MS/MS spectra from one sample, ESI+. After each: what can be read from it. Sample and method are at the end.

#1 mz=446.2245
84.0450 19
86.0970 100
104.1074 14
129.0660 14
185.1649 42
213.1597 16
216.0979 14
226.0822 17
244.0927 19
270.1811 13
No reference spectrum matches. Formula candidates: C18H32N5O8+, score 0.21. Low-mass fragments fit 129.0660 C5H9N2O2+, 104.1074 C5H14NO+, 86.0970 C5H12N+, 84.0450 C4H6NO+. RT = 121 s

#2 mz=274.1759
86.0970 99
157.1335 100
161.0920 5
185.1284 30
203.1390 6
Likely formula C12H23N3O4 ([M+H]+, ion C12H24N3O4+). Confidence 0.99. RT = 96 s.
Candidates for C12H23N3O4 [M+H]+, with the chance of each: Ile-Ala-Ala, CCC(C)C(N)C(=O)NC(C)C(=O)NC(C)C(=O)O: 0.13; Leu-Ala-Ala, CC(C)CC(N)C(=O)NC(C)C(=O)NC(C)C(=O)O: 0.07; Ala-Ile-Ala, CCC(C)C(NC(=O)C(C)N)C(=O)NC(C)C(=O)O: 0.05; Ala-Leu-Ala, CC(C)CC(NC(=O)C(C)N)C(=O)NC(C)C(=O)O: 0.03; other: 0.72
Fragment ions: 86.0970: C5H12N+; 157.1335: C8H17N2O+; 161.0920: C6H13N2O3+; 185.1284: C9H17N2O2+ (C3H7NO2 lost); 203.1390: C9H19N2O3+ (C3H5NO lost)

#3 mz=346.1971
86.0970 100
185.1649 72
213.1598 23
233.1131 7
Likely formula C15H27N3O6 ([M+H]+, ion C15H28N3O6+). Confidence 1.00. RT = 88 s.
Candidates for C15H27N3O6 [M+H]+, with the chance of each: Leu-Val-Asp, CC(C)CC(N)C(=O)NC(C(=O)NC(CC(=O)O)C(=O)O)C(C)C: 0.30; Ile-Val-Asp, CCC(C)C(N)C(=O)NC(C(=O)NC(CC(=O)O)C(=O)O)C(C)C: 0.10; other: 0.60
Fragment ions: 86.0970: C5H12N+; 185.1649: C10H21N2O+; 213.1598: C11H21N2O2+; 233.1131: C9H17N2O5+

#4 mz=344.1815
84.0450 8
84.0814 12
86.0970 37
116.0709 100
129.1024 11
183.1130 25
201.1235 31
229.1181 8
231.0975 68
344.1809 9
Tentatively Leu-Asp-Pro, CC(C)CC(N)C(=O)NC(CC(=O)O)C(=O)N1CCCC1C(=O)O or a related isomer (C15H25N3O6, [M+H]+). Confidence 0.52. RT = 118 s.
Candidates for C15H25N3O6 [M+H]+, with the chance of each: Ile-Asp-Pro, CCC(C)C(N)C(=O)NC(CC(=O)O)C(=O)N1CCCC1C(=O)O: 0.18; Leu-Asp-Pro, CC(C)CC(N)C(=O)NC(CC(=O)O)C(=O)N1CCCC1C(=O)O: 0.17; other: 0.65
Fragment ions: 84.0450: C4H6NO+; 84.0814: C5H10N+; 86.0970: C5H12N+; 116.0709: C5H10NO2+; 129.1024: C6H13N2O+; 183.1130: C9H15N2O2+; 201.1235: C9H17N2O3+; 229.1181: C10H17N2O4+; 231.0975: C9H15N2O5+; 344.1809: C15H26N3O6+ precursor

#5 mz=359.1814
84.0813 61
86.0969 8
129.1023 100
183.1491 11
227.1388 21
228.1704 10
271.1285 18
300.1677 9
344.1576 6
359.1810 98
Ion formula probably C16H27N2O7+. This scan alone may not settle the call. Confidence 0.73. RT = 118 s.
Fragment ions: 84.0813: C5H10N+; 86.0969: C5H12N+; 129.1023: C6H13N2O+; 183.1491: C10H19N2O+; 227.1388: C11H19N2O3+; 271.1285: C12H19N2O5+ (C4H8O2 lost); 359.1810: C16H27N2O7+ precursor

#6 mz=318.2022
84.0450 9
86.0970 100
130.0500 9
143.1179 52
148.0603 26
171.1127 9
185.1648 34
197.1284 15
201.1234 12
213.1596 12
Tentatively Ile-Ser-Val, CCC(C)C(N)C(=O)NC(CO)C(=O)NC(C(=O)O)C(C)C or a related isomer (C14H27N3O5, [M+H]+). Confidence 0.50. RT = 90 s.
Fragment ions: 84.0450: C4H6NO+; 86.0970: C5H12N+; 130.0500: C5H8NO3+; 143.1179: C7H15N2O+; 148.0603: C5H10NO4+; 171.1127: C8H15N2O2+; 185.1648: C10H21N2O+; 197.1284: C10H17N2O2+; 201.1234: C9H17N2O3+; 213.1596: C11H21N2O2+

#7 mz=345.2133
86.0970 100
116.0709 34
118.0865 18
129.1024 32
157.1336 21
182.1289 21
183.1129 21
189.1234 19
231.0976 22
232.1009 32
Likely formula C15H28N4O5 ([M+H]+, ion C15H29N4O5+). Confidence 0.85. RT = 128 s.
Fragment ions: 86.0970: C5H12N+; 116.0709: C5H10NO2+; 118.0865: C5H12NO2+; 129.1024: C6H13N2O+; 157.1336: C8H17N2O+; 182.1289: C9H16N3O+; 183.1129: C9H15N2O2+; 189.1234: C8H17N2O3+; 231.0976: C9H15N2O5+

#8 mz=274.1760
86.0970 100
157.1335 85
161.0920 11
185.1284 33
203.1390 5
Likely formula C12H23N3O4 ([M+H]+, ion C12H24N3O4+). Likely class: Polypeptides. Confidence 0.99. RT = 102 s.
Candidates for C12H23N3O4 [M+H]+, with the chance of each: Ile-Ala-Ala, CCC(C)C(N)C(=O)NC(C)C(=O)NC(C)C(=O)O: 0.13; Leu-Ala-Ala, CC(C)CC(N)C(=O)NC(C)C(=O)NC(C)C(=O)O: 0.07; Ala-Ile-Ala, CCC(C)C(NC(=O)C(C)N)C(=O)NC(C)C(=O)O: 0.05; Ala-Leu-Ala, CC(C)CC(NC(=O)C(C)N)C(=O)NC(C)C(=O)O: 0.03; other: 0.72
Fragment ions: 86.0970: C5H12N+; 157.1335: C8H17N2O+; 161.0920: C6H13N2O3+; 185.1284: C9H17N2O2+ (C3H7NO2 lost); 203.1390: C9H19N2O3+ (C3H5NO lost)

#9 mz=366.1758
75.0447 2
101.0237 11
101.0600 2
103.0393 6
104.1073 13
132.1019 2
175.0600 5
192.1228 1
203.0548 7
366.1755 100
Ion formula probably C15H28NO9+. Confidence 0.73. RT = 94 s.
Fragment ions: 75.0447: C3H7O2+; 101.0237: C4H5O3+; 101.0600: C5H9O2+; 103.0393: C4H7O3+; 104.1073: C5H14NO+; 132.1019: C6H14NO2+; 175.0600: C7H11O5+; 192.1228: C8H18NO4+; 203.0548: C8H11O6+; 366.1755: C15H28NO9+ precursor

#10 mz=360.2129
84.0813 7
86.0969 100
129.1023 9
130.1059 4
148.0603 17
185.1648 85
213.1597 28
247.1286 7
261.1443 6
Tentatively Ile-Val-Glu, CCC(C)C(N)C(=O)NC(C(=O)NC(CCC(=O)O)C(=O)O)C(C)C or a related isomer (C16H29N3O6, [M+H]+). Confidence 0.52. RT = 111 s.
Candidates for C16H29N3O6 [M+H]+, with the chance of each: Leu-Val-Glu, CC(C)CC(N)C(=O)NC(C(=O)NC(CCC(=O)O)C(=O)O)C(C)C: 0.18; Ile-Val-Glu, CCC(C)C(N)C(=O)NC(C(=O)NC(CCC(=O)O)C(=O)O)C(C)C: 0.09; Val-Leu-Glu, CC(C)CC(NC(=O)C(N)C(C)C)C(=O)NC(CCC(=O)O)C(=O)O: 0.04; other: 0.69
Fragment ions: 84.0813: C5H10N+; 86.0969: C5H12N+; 129.1023: C6H13N2O+; 148.0603: C5H10NO4+; 185.1648: C10H21N2O+; 213.1597: C11H21N2O2+; 247.1286: C10H19N2O5+; 261.1443: C11H21N2O5+ (C5H9NO lost)

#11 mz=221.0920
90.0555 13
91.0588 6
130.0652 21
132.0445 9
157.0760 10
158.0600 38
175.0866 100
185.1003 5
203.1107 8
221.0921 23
[M+H]+ of C11H12N2O3; best candidate, uncertain: Oxindolylalanine, NC(CC1C(=O)Nc2ccccc21)C(=O)O. Confidence 0.63. RT = 100 s.
Candidates for C11H12N2O3 [M+H]+, with the chance of each: Oxindolylalanine, NC(CC1C(=O)Nc2ccccc21)C(=O)O: 0.63; O=C(O)C1CC2c3ccccc3NOC2N1: 0.04; 2-(3-amino-2-oxo-3,4-dihydro-1H-quinolin-4-yl)acetic acid, NC1C(=O)Nc2ccccc2C1CC(=O)O: 0.04; O=C(O)C1CC2(O)c3ccccc3NC2N1: 0.03; other: 0.26
Fragment ions: 90.0555: C3H8NO2+; 130.0652: C9H8N+ (C2H5NO3 lost); 132.0445: C8H6NO+ (C3H7NO2 lost); 157.0760: C10H9N2+ (CH2O2 + H2O lost); 158.0600: C10H8NO+ (CH5NO2 lost); 175.0866: C10H11N2O+ (CH2O2 lost); 221.0921: C11H13N2O3+ precursor

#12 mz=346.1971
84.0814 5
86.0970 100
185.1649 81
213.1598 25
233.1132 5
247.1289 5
Likely formula C15H27N3O6 ([M+H]+, ion C15H28N3O6+). Confidence 1.00. RT = 100 s.
Candidates for C15H27N3O6 [M+H]+, with the chance of each: Leu-Val-Asp, CC(C)CC(N)C(=O)NC(C(=O)NC(CC(=O)O)C(=O)O)C(C)C: 0.30; Ile-Val-Asp, CCC(C)C(N)C(=O)NC(C(=O)NC(CC(=O)O)C(=O)O)C(C)C: 0.10; other: 0.60
Fragment ions: 84.0814: C5H10N+; 86.0970: C5H12N+; 185.1649: C10H21N2O+; 213.1598: C11H21N2O2+; 233.1132: C9H17N2O5+; 247.1289: C10H19N2O5+ (C5H9NO lost)

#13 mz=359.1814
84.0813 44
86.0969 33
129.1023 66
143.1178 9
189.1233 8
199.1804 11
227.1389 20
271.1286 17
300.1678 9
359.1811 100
Ion formula probably C16H27N2O7+. This scan alone may not settle the call. Confidence 0.73. RT = 124 s.
Fragment ions: 84.0813: C5H10N+; 86.0969: C5H12N+; 129.1023: C6H13N2O+; 143.1178: C7H15N2O+; 189.1233: C8H17N2O3+; 199.1804: C11H23N2O+; 227.1389: C11H19N2O3+; 271.1286: C12H19N2O5+ (C4H8O2 lost); 300.1678: C14H24N2O5+•; 359.1811: C16H27N2O7+ precursor

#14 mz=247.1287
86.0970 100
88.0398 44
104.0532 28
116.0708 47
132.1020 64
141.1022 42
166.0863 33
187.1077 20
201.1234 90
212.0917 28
Likely formula C10H18N2O5 ([M+H]+, ion C10H19N2O5+). Confidence 0.99. RT = 95 s.
Candidates for C10H18N2O5 [M+H]+, with the chance of each: Asp-Ile, CCC(C)C(NC(=O)C(N)CC(=O)O)C(=O)O: 0.09; aspartylleucine, CC(C)CC(NC(=O)C(N)CC(=O)O)C(=O)O: 0.06; other: 0.85
Fragment ions: 86.0970: C5H12N+; 88.0398: C3H6NO2+; 116.0708: C5H10NO2+; 132.1020: C6H14NO2+; 141.1022: C7H13N2O+; 166.0863: C9H12NO2+ (CH7NO3 lost); 187.1077: C8H15N2O3+ (C2H4O2 lost); 201.1234: C9H17N2O3+ (CH2O2 lost); 212.0917: C10H14NO4+ (H2O + NH3 lost)

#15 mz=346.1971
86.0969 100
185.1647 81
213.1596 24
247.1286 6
Likely formula C15H27N3O6 ([M+H]+, ion C15H28N3O6+). Confidence 1.00. RT = 95 s.
Candidates for C15H27N3O6 [M+H]+, with the chance of each: Leu-Val-Asp, CC(C)CC(N)C(=O)NC(C(=O)NC(CC(=O)O)C(=O)O)C(C)C: 0.30; Ile-Val-Asp, CCC(C)C(N)C(=O)NC(C(=O)NC(CC(=O)O)C(=O)O)C(C)C: 0.10; other: 0.60
Fragment ions: 86.0969: C5H12N+; 185.1647: C10H21N2O+; 213.1596: C11H21N2O2+; 247.1286: C10H19N2O5+ (C5H9NO lost)

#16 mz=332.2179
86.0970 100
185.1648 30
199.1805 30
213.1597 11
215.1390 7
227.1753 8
Likely formula C15H29N3O5 ([M+H]+, ion C15H30N3O5+). Confidence 0.98. RT = 126 s.
Candidates for C15H29N3O5 [M+H]+, with the chance of each: Ile-Ile-Ser, CCC(C)C(N)C(=O)NC(C(=O)NC(CO)C(=O)O)C(C)CC: 0.09; Ile-Leu-Ser, CCC(C)C(N)C(=O)NC(CC(C)C)C(=O)NC(CO)C(=O)O: 0.08; Leu-Ile-Ser, CCC(C)C(NC(=O)C(N)CC(C)C)C(=O)NC(CO)C(=O)O: 0.07; Leu-Leu-Ser, CC(C)CC(N)C(=O)NC(CC(C)C)C(=O)NC(CO)C(=O)O: 0.05; other: 0.71
Fragment ions: 86.0970: C5H12N+; 185.1648: C10H21N2O+; 199.1805: C11H23N2O+; 213.1597: C11H21N2O2+; 215.1390: C10H19N2O3+; 227.1753: C12H23N2O2+

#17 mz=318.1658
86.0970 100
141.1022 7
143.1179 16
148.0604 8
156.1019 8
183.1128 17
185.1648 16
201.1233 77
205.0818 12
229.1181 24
Tentatively Ile-Asp-Ala, CCC(C)C(N)C(=O)NC(CC(=O)O)C(=O)NC(C)C(=O)O or a related isomer (C13H23N3O6, [M+H]+). Confidence 0.52. RT = 97 s.
Candidates for C13H23N3O6 [M+H]+, with the chance of each: Ile-Asp-Ala, CCC(C)C(N)C(=O)NC(CC(=O)O)C(=O)NC(C)C(=O)O: 0.43; Leu-Asp-Ala, CC(C)CC(N)C(=O)NC(CC(=O)O)C(=O)NC(C)C(=O)O: 0.09; other: 0.48
Fragment ions: 86.0970: C5H12N+; 141.1022: C7H13N2O+; 143.1179: C7H15N2O+; 148.0604: C5H10NO4+; 156.1019: C8H14NO2+; 183.1128: C9H15N2O2+; 185.1648: C10H21N2O+; 201.1233: C9H17N2O3+; 205.0818: C7H13N2O5+; 229.1181: C10H17N2O4+ (C3H7NO2 lost)

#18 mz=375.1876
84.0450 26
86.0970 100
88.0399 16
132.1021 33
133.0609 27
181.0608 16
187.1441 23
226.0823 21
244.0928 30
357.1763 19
Tentatively Asp-Gln-Ile, CCC(C)C(NC(=O)C(CCC(N)=O)NC(=O)C(N)CC(=O)O)C(=O)O or a related isomer (C15H26N4O7, [M+H]+). Confidence 0.51. RT = 127 s.
Fragment ions: 84.0450: C4H6NO+; 86.0970: C5H12N+; 88.0399: C3H6NO2+; 132.1021: C6H14NO2+; 133.0609: C4H9N2O3+; 181.0608: C8H9N2O3+; 187.1441: C9H19N2O2+; 226.0823: C9H12N3O4+; 244.0928: C9H14N3O5+; 357.1763: C15H25N4O6+ (H2O lost)

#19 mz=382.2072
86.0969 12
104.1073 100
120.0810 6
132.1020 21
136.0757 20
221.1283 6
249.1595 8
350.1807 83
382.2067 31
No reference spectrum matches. Formula candidates: C16H32NO9+, score 0.77. Mass differences fit CH4O to 350.1807. Low-mass fragments fit 136.0757 C8H10NO+, 132.1020 C6H14NO2+, 120.0810 C8H10N+, 104.1073 C5H14NO+, 86.0969 C5H12N+. RT = 123 s

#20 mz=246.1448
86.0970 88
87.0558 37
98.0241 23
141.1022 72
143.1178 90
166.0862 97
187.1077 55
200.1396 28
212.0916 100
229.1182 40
Likely formula C10H19N3O4 ([M+H]+, ion C10H20N3O4+). Confidence 0.98. RT = 79 s.
Fragment ions: 86.0970: C5H12N+; 87.0558: C3H7N2O+; 98.0241: C4H4NO2+; 141.1022: C7H13N2O+; 143.1178: C7H15N2O+; 166.0862: C9H12NO2+ (CH8N2O2 lost); 187.1077: C8H15N2O3+ (C2H5NO lost); 200.1396: C9H18N3O2+ (CH2O2 lost); 229.1182: C10H17N2O4+ (NH3 lost)

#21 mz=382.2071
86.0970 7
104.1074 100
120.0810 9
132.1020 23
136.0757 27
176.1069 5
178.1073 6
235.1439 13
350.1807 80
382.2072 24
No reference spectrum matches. Formula candidates: C16H32NO9+, score 0.79. Under C16H32NO9+: fragments: 350.1807 C15H28NO8+, 178.1073 C7H16NO4+, 176.1069 C11H14NO+. Mass differences fit CH4O to 350.1807. RT = 117 s

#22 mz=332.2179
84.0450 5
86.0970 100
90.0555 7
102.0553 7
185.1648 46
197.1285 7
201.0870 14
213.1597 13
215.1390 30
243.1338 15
Tentatively Leu-Val-Thr, CC(C)CC(N)C(=O)NC(C(=O)NC(C(=O)O)C(C)O)C(C)C or a related isomer (C15H29N3O5, [M+H]+). Confidence 0.50. RT = 113 s.
Candidates for C15H29N3O5 [M+H]+, with the chance of each: Leu-Val-Thr, CC(C)CC(N)C(=O)NC(C(=O)NC(C(=O)O)C(C)O)C(C)C: 0.09; Val-Leu-Thr, CC(C)CC(NC(=O)C(N)C(C)C)C(=O)NC(C(=O)O)C(C)O: 0.05; Ile-Val-Thr, CCC(C)C(N)C(=O)NC(C(=O)NC(C(=O)O)C(C)O)C(C)C: 0.04; other: 0.82
Fragment ions: 84.0450: C4H6NO+; 86.0970: C5H12N+; 90.0555: C3H8NO2+; 102.0553: C4H8NO2+; 185.1648: C10H21N2O+; 197.1285: C10H17N2O2+; 201.0870: C8H13N2O4+; 213.1597: C11H21N2O2+; 215.1390: C10H19N2O3+; 243.1338: C11H19N2O4+ (C4H11NO lost)

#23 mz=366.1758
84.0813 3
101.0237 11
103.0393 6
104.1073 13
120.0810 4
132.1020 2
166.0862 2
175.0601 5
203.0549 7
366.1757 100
Ion formula probably C15H28NO9+. Confidence 0.73. RT = 82 s.
Fragment ions: 84.0813: C5H10N+; 101.0237: C4H5O3+; 103.0393: C4H7O3+; 104.1073: C5H14NO+; 120.0810: C8H10N+; 132.1020: C6H14NO2+; 166.0862: C9H12NO2+; 175.0601: C7H11O5+; 203.0549: C8H11O6+; 366.1757: C15H28NO9+ precursor

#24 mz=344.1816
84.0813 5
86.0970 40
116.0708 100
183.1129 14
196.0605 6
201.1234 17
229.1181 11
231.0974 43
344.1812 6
Tentatively Leu-Asp-Pro, CC(C)CC(N)C(=O)NC(CC(=O)O)C(=O)N1CCCC1C(=O)O or a related isomer (C15H25N3O6, [M+H]+). Likely class: Polypeptides. Confidence 0.52. RT = 124 s.
Candidates for C15H25N3O6 [M+H]+, with the chance of each: Ile-Asp-Pro, CCC(C)C(N)C(=O)NC(CC(=O)O)C(=O)N1CCCC1C(=O)O: 0.18; Leu-Asp-Pro, CC(C)CC(N)C(=O)NC(CC(=O)O)C(=O)N1CCCC1C(=O)O: 0.17; other: 0.65
Fragment ions: 84.0813: C5H10N+; 86.0970: C5H12N+; 116.0708: C5H10NO2+; 183.1129: C9H15N2O2+; 196.0605: C9H10NO4+; 201.1234: C9H17N2O3+; 229.1181: C10H17N2O4+; 231.0974: C9H15N2O5+; 344.1812: C15H26N3O6+ precursor

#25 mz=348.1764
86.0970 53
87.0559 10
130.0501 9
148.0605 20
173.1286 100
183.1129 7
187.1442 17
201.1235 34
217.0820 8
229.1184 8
Likely formula C14H25N3O7 ([M+H]+, ion C14H26N3O7+). Likely class: Polypeptides. Confidence 1.00. RT = 79 s.
Candidates for C14H25N3O7 [M+H]+, with the chance of each: Leu-Ser-Glu, CC(C)CC(N)C(=O)NC(CO)C(=O)NC(CCC(=O)O)C(=O)O: 0.17; other: 0.83
Fragment ions: 86.0970: C5H12N+; 87.0559: C3H7N2O+; 130.0501: C5H8NO3+; 148.0605: C5H10NO4+; 173.1286: C8H17N2O2+; 183.1129: C9H15N2O2+; 187.1442: C9H19N2O2+; 201.1235: C9H17N2O3+; 217.0820: C8H13N2O5+; 229.1184: C10H17N2O4+

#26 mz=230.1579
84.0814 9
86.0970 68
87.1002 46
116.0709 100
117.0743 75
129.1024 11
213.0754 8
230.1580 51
Likely formula C11H20N2O3 ([M+H]+, ion C11H21N2O3+). The selected precursor is its M+1 isotope peak. Confidence 0.93. RT = 124 s

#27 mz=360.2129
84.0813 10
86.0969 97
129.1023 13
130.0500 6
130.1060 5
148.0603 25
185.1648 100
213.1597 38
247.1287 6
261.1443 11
Tentatively Ile-Val-Glu, CCC(C)C(N)C(=O)NC(C(=O)NC(CCC(=O)O)C(=O)O)C(C)C or a related isomer (C16H29N3O6, [M+H]+). Confidence 0.52. RT = 123 s.
Candidates for C16H29N3O6 [M+H]+, with the chance of each: Leu-Val-Glu, CC(C)CC(N)C(=O)NC(C(=O)NC(CCC(=O)O)C(=O)O)C(C)C: 0.18; Ile-Val-Glu, CCC(C)C(N)C(=O)NC(C(=O)NC(CCC(=O)O)C(=O)O)C(C)C: 0.09; Val-Leu-Glu, CC(C)CC(NC(=O)C(N)C(C)C)C(=O)NC(CCC(=O)O)C(=O)O: 0.04; other: 0.69
Fragment ions: 84.0813: C5H10N+; 86.0969: C5H12N+; 129.1023: C6H13N2O+; 130.0500: C5H8NO3+; 148.0603: C5H10NO4+; 185.1648: C10H21N2O+; 213.1597: C11H21N2O2+; 247.1287: C10H19N2O5+; 261.1443: C11H21N2O5+ (C5H9NO lost)

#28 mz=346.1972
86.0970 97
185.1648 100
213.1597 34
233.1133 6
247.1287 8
Likely formula C15H27N3O6 ([M+H]+, ion C15H28N3O6+). Likely class: Polypeptides. Confidence 1.00. RT = 115 s.
Candidates for C15H27N3O6 [M+H]+, with the chance of each: Leu-Val-Asp, CC(C)CC(N)C(=O)NC(C(=O)NC(CC(=O)O)C(=O)O)C(C)C: 0.30; Ile-Val-Asp, CCC(C)C(N)C(=O)NC(C(=O)NC(CC(=O)O)C(=O)O)C(C)C: 0.10; other: 0.60
Fragment ions: 86.0970: C5H12N+; 185.1648: C10H21N2O+; 213.1597: C11H21N2O2+; 233.1133: C9H17N2O5+; 247.1287: C10H19N2O5+ (C5H9NO lost)

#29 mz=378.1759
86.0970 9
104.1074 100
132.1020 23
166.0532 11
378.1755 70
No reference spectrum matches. No formula scored well. Low-mass fragments fit 132.1020 C6H14NO2+, 104.1074 C5H14NO+, 86.0970 C5H12N+. RT = 114 s

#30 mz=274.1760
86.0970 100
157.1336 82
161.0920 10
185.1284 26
Likely formula C12H23N3O4 ([M+H]+, ion C12H24N3O4+). Confidence 0.99. RT = 88 s.
Candidates for C12H23N3O4 [M+H]+, with the chance of each: Ile-Ala-Ala, CCC(C)C(N)C(=O)NC(C)C(=O)NC(C)C(=O)O: 0.13; Leu-Ala-Ala, CC(C)CC(N)C(=O)NC(C)C(=O)NC(C)C(=O)O: 0.07; Ala-Ile-Ala, CCC(C)C(NC(=O)C(C)N)C(=O)NC(C)C(=O)O: 0.05; Ala-Leu-Ala, CC(C)CC(NC(=O)C(C)N)C(=O)NC(C)C(=O)O: 0.03; other: 0.72
Fragment ions: 86.0970: C5H12N+; 157.1336: C8H17N2O+; 161.0920: C6H13N2O3+; 185.1284: C9H17N2O2+ (C3H7NO2 lost)

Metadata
Source given for the study: environmental samples
Mass spectrometer: Q Exactive
This injection: material: seawater dissolved organic matter; method: positive mode; extract: PPL solid-phase extraction; setting: sea foam
Data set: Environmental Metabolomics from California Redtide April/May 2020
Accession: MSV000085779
